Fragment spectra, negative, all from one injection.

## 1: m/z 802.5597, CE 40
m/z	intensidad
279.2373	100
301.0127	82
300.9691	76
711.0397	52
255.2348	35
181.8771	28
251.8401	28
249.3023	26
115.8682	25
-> Composition C43H81NO10P-; not identified further. This scan alone may not settle the call. Much of the strong signal is not assigned to this ion. Retention 9.0 min.

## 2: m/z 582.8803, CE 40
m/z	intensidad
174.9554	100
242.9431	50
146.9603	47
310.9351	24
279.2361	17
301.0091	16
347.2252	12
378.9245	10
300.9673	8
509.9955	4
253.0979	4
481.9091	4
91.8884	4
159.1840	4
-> Likely inorganic or metal-containing ion. Estimated probability 0.80. Retention 9.0 min.

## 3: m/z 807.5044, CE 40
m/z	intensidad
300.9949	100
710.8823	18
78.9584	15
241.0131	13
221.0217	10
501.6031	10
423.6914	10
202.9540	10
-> Ion C41H76O13P-, likely [M-H]- of C41H77O13P; structure open. Likely class: Glycerophospholipids. This scan alone may not settle the call. Estimated probability 0.77. Retention 9.0 min.
Fragment ions: 78.9584: O3P-; 221.0217: C7H10O6P-; 300.9949: C7H10O11P-

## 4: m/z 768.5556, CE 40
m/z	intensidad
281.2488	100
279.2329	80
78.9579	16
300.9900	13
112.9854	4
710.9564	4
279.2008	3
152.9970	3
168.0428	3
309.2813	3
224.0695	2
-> Composition C43H79NO8P-; not identified further. This ion alone may not settle the call. Retention 9.0 min.

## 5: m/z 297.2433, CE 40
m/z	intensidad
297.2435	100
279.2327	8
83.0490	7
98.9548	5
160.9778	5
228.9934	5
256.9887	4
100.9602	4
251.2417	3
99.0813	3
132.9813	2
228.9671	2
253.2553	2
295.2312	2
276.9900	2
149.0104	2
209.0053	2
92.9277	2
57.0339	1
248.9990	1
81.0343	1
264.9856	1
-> Composition C18H33O3-; not identified further. Retention 9.1 min.

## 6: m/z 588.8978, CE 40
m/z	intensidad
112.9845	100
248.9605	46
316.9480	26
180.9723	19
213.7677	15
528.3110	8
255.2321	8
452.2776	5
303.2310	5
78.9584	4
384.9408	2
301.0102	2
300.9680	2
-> Likely inorganic or metal-containing ion. Estimated probability 0.80. Retention 9.1 min.

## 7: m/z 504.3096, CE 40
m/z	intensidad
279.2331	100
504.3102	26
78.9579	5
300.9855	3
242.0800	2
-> Composition C25H47NO7P-; not identified further. This ion alone may not settle the call. Retention 9.1 min.

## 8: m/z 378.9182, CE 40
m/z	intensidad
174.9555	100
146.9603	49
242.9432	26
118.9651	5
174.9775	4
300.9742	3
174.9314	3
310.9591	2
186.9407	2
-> Likely inorganic or metal-containing ion. Estimated probability 0.80. Retention 9.1 min.

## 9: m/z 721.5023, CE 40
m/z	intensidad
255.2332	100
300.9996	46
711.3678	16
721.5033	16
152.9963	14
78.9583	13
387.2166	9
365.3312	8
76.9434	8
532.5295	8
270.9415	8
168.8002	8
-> Ion C38H74O10P-, likely [M-H]- of C38H75O10P; structure open. Retention 9.0 min.

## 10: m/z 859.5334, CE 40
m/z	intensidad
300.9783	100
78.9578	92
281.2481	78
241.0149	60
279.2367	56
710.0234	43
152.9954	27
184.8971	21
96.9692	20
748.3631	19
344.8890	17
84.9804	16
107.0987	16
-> Composition C45H80O13P-; not identified further. Retention 9.0 min.

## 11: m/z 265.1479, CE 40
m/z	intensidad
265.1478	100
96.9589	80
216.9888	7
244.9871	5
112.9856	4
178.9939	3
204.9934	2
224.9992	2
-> [M-H]- of C12H26O4S; probably Dodecyl sulfate, CCCCCCCCCCCCOS(=O)(=O)O or a near isomer. Estimated probability 0.89. Retention 9.1 min.
Ranked candidates for C12H26O4S [M-H]-: Dodecyl sulfate, CCCCCCCCCCCCOS(=O)(=O)O, p=0.89; something else, p=0.11
Fragment ions: 96.9589: HO4S-; 265.1478: C12H25O4S- precursor

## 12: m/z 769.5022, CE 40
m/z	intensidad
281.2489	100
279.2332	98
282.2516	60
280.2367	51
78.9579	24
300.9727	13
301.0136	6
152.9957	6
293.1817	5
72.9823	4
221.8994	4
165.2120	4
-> Composition C42H74O10P-; not identified further. This scan alone may not settle the call. The spectrum may be mixed. Retention 9.1 min.

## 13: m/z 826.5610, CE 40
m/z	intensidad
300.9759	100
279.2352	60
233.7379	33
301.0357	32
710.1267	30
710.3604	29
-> Ion formula probably C45H81NO10P-. Retention 9.0 min.

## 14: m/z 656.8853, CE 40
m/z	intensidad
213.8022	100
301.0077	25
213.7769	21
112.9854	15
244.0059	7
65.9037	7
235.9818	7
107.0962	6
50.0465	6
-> Likely inorganic or metal-containing ion. Estimated probability 0.80. Retention 9.1 min.

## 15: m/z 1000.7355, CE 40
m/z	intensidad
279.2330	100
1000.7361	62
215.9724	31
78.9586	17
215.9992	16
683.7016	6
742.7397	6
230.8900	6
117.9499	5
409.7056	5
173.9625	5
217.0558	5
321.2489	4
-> Ion formula probably C59H103NO9P-. This scan alone may not settle the call. Retention 9.0 min.

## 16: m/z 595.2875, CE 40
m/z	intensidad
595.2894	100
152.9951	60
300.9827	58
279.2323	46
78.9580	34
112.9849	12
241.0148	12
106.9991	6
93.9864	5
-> Formula: undetermined. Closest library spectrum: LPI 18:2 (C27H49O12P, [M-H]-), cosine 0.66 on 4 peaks; too weak to name it. Retention 9.1 min.

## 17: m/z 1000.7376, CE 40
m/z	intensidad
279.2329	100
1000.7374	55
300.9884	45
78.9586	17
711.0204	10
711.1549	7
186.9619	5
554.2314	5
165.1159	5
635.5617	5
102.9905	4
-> Ion formula probably C59H103NO9P-. Retention 9.1 min.

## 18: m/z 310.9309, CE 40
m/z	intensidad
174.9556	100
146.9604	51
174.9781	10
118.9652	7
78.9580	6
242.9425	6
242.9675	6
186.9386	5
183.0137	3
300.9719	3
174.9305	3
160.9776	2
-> Likely inorganic or metal-containing ion. Estimated probability 0.80. Retention 9.0 min.

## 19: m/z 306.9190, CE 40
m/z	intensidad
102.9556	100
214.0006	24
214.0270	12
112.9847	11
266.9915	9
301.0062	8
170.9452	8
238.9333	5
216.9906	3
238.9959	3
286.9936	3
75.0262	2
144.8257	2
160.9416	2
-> Likely inorganic or metal-containing ion. Estimated probability 0.80. Retention 9.1 min.

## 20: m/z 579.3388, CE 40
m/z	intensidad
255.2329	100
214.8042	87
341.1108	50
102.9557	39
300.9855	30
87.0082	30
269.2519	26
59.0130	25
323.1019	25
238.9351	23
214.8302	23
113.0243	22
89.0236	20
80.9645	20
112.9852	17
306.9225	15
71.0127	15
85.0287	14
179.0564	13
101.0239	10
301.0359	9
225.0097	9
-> Ion C28H51O12-, likely [M-H]- of C28H52O12; structure open. Retention 9.0 min.

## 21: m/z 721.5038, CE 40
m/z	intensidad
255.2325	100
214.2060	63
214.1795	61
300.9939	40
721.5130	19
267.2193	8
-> Composition C38H74O10P-; not identified further. This scan alone may not settle the call. Much of the strong signal is not assigned to this ion. Retention 9.0 min.

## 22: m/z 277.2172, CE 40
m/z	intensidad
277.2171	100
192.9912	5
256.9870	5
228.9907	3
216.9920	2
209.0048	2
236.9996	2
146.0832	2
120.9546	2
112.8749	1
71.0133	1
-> Ion formula probably C18H29O2-. May be an in-source fragment. Retention 9.1 min.

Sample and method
Sample origin: Triticum aestivum
Instrument: Thermo Q Exactive HF-X Orbitrap
Material: grain
Strain: Zhoumai 22
Method: negative polarity, C18
Extract: 80% methanol
Sample: chromatography: Reversed phase; Thermo Hypersil GOLD C18 (100 x 2.1mm, 1.9um); cultivar: ZM22
Title: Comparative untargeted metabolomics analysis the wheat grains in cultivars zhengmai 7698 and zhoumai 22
